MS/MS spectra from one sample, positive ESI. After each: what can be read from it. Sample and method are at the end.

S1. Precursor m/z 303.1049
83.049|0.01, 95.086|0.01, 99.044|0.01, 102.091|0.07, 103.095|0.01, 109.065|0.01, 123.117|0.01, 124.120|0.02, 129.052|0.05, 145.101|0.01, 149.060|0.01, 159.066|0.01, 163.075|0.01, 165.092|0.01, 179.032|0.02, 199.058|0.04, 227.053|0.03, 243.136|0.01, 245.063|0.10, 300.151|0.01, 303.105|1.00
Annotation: Low-mass fragments fit 159.066 C7H11O4+, 123.117 C9H15+, 109.065 C7H9O+, 102.091 C5H12NO+, 99.044 C5H7O2+, 95.086 C7H11+, 83.049 C5H7O+. No confident formula. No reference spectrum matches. tR 137 s.

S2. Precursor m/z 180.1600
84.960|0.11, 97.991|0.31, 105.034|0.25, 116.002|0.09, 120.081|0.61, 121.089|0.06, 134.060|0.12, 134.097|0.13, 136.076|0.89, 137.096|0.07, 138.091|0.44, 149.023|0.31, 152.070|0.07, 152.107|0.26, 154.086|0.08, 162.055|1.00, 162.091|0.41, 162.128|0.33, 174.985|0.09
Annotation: No confident formula. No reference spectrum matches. tR 133 s.

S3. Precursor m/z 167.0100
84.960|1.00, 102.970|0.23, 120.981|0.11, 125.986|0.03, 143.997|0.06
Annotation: Probably not a sample metabolite as such: calcium adduct ion, CaC3H8N2O2Na+. tR 114 s.

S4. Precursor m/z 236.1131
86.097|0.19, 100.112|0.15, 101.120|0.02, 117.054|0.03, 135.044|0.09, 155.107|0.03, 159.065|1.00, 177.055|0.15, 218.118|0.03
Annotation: [M+NH4]+ of C9H14O6; best candidate, uncertain: triacetin, CC(=O)OCC(COC(C)=O)OC(C)=O. tR 124 s.
Chance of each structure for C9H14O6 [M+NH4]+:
  triacetin, CC(=O)OCC(COC(C)=O)OC(C)=O (0.56)
  not listed (0.44)
Peaks:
  m/z 135.044 C8H7O2+
  m/z 159.065 C7H11O4+

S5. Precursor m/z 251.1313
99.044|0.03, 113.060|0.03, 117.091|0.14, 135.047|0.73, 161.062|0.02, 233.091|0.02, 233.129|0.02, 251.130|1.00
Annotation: Formula candidates: C11H23O4S+ (77% of fragment height). If right, neutral C11H22O4S, [M+H]+. Under C11H23O4S+: fragments: 135.047 C5H11O2S+, 117.091 C6H13O2+, 113.060 C6H9O2+. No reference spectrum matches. tR 115 s.

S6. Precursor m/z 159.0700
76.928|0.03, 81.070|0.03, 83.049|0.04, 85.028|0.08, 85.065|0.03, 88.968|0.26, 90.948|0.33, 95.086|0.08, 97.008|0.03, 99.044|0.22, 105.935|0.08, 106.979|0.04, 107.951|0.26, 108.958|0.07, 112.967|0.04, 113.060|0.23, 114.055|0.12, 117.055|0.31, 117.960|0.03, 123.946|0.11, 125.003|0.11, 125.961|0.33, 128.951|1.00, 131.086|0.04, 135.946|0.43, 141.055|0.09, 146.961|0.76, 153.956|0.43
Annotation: Likely inorganic or metal-containing ion. A better scan would help confirm this. tR 131 s.

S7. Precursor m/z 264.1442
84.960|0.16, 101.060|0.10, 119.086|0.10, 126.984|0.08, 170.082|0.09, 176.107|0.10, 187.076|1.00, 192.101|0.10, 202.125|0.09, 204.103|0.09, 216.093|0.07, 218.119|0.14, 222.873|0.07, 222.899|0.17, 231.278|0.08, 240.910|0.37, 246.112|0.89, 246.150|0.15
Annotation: Composition C11H22NO6+; not identified further. A better scan would help confirm this. tR 107 s.

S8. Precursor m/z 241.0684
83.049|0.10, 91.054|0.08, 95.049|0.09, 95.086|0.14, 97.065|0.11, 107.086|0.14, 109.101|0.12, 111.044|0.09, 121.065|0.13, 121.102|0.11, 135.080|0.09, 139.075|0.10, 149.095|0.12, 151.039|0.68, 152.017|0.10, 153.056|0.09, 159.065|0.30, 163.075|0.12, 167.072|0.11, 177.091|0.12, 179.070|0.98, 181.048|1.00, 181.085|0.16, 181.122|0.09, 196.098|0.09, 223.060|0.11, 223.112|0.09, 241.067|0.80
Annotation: [M+Na]+ of C9H14O6; a weak lead is triacetin, CC(=O)OCC(COC(C)=O)OC(C)=O or something close to it. tR 112 s.
Chance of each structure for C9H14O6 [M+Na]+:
  triacetin, CC(=O)OCC(COC(C)=O)OC(C)=O (0.11)
  not listed (0.89)
Peaks:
  m/z 83.049 C5H7O+
  m/z 91.054 C7H7+
  m/z 95.049 C6H7O+
  m/z 95.086 C7H11+
  m/z 97.065 C6H9O+
  m/z 111.044 C6H7O2+
  m/z 121.065 C8H9O+
  m/z 139.075 C8H11O2+
  m/z 151.039 C8H7O3+
  m/z 153.056 C8H9O3+
  m/z 159.065 C7H11O4+
  m/z 181.048 C7H10NaO4+
  m/z 241.067 C9H14NaO6+ precursor

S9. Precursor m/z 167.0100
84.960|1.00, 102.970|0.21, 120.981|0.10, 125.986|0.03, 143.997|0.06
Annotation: Probably not a sample metabolite as such: calcium adduct ion, CaC3H8N2O2Na+. tR 120 s.

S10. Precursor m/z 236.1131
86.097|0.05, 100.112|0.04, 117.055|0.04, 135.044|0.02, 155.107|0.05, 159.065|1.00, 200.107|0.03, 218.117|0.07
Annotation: [M+NH4]+ of C9H14O6, probably triacetin, CC(=O)OCC(COC(C)=O)OC(C)=O. tR 134 s.
Chance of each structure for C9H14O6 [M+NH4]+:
  triacetin, CC(=O)OCC(COC(C)=O)OC(C)=O (0.81)
  1,1-diacetyloxypropan-2-yl acetate, CC(=O)OC(C)C(OC(C)=O)OC(C)=O (0.04)
  not listed (0.15)
Peaks:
  m/z 159.065 C7H11O4+

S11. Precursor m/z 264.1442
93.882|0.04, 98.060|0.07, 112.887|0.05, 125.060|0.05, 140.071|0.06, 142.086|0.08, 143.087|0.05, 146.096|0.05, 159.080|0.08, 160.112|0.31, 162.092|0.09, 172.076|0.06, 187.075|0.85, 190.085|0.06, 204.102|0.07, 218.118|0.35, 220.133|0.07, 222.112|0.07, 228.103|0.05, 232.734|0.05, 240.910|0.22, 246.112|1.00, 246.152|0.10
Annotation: Composition C11H22NO6+; not identified further. A better scan would help confirm this. tR 118 s.

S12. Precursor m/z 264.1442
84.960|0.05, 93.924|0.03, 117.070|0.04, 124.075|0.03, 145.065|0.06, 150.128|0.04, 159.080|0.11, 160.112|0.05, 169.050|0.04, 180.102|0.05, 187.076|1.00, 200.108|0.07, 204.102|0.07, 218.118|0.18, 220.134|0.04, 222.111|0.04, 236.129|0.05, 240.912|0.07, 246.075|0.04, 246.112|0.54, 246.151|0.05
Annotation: Composition C11H22NO6+; not identified further. A better scan would help confirm this. tR 112 s.

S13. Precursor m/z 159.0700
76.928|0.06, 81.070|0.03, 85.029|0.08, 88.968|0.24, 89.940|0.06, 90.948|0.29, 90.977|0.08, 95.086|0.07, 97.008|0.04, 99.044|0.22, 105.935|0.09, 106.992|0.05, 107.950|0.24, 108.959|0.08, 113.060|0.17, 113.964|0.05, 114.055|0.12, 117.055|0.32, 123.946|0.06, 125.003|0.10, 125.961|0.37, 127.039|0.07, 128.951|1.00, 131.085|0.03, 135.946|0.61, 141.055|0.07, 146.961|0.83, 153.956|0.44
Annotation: Likely inorganic or metal-containing ion. A better scan would help confirm this. tR 110 s.

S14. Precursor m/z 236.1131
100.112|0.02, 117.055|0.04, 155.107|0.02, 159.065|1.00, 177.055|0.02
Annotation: [M+NH4]+ of C9H14O6, probably triacetin, CC(=O)OCC(COC(C)=O)OC(C)=O. tR 107 s.
Chance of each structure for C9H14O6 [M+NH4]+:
  triacetin, CC(=O)OCC(COC(C)=O)OC(C)=O (0.80)
  1,1-diacetyloxypropan-2-yl acetate, CC(=O)OC(C)C(OC(C)=O)OC(C)=O (0.04)
  not listed (0.16)
Peaks:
  m/z 117.055 C5H9O3+
  m/z 159.065 C7H11O4+

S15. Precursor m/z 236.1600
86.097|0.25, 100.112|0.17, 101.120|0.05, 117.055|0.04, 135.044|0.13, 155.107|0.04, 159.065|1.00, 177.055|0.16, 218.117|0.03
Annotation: Low-mass fragments fit 100.112 C6H14N+, 86.097 C5H12N+. Often a marker: 86.097 (leucine or isoleucine immonium); isomers are possible. No confident formula. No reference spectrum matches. tR 125 s.

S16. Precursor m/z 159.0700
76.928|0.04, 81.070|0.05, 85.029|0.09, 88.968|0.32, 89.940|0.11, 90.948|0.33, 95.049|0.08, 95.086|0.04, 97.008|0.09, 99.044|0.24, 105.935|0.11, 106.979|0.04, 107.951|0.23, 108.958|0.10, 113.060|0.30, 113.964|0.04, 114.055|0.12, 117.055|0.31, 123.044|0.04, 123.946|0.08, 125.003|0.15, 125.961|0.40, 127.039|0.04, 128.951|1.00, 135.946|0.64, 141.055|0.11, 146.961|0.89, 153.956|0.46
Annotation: Likely inorganic or metal-containing ion. A better scan would help confirm this. tR 120 s.

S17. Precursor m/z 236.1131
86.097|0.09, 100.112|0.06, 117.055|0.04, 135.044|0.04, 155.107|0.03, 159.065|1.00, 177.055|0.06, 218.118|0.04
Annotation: [M+NH4]+ of C9H14O6; best candidate, uncertain: triacetin, CC(=O)OCC(COC(C)=O)OC(C)=O. tR 119 s.
Chance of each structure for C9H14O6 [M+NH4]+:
  triacetin, CC(=O)OCC(COC(C)=O)OC(C)=O (0.57)
  not listed (0.43)
Peaks:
  m/z 117.055 C5H9O3+
  m/z 135.044 C8H7O2+
  m/z 159.065 C7H11O4+

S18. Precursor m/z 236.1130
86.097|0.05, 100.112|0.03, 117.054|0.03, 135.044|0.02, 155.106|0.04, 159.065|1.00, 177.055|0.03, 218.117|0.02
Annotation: [M+NH4]+ of C9H14O6; best candidate, uncertain: triacetin, CC(=O)OCC(COC(C)=O)OC(C)=O. tR 113 s.
Chance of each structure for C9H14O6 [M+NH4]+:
  triacetin, CC(=O)OCC(COC(C)=O)OC(C)=O (0.58)
  not listed (0.42)
Peaks:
  m/z 159.065 C7H11O4+

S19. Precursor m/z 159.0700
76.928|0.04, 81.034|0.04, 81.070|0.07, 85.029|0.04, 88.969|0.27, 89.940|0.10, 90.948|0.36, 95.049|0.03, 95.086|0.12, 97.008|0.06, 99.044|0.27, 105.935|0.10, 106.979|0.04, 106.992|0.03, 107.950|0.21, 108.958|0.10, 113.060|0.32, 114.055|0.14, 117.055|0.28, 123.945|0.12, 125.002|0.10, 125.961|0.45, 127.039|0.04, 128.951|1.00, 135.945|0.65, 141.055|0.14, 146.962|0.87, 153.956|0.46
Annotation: Likely inorganic or metal-containing ion. A better scan would help confirm this. tR 126 s.

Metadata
Source given for the study: environmental samples
Acquired on: Q Exactive
Material: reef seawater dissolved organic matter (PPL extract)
Extract: solid-phase extraction (PPL)
Setting: coral reef, Moorea
Dataset: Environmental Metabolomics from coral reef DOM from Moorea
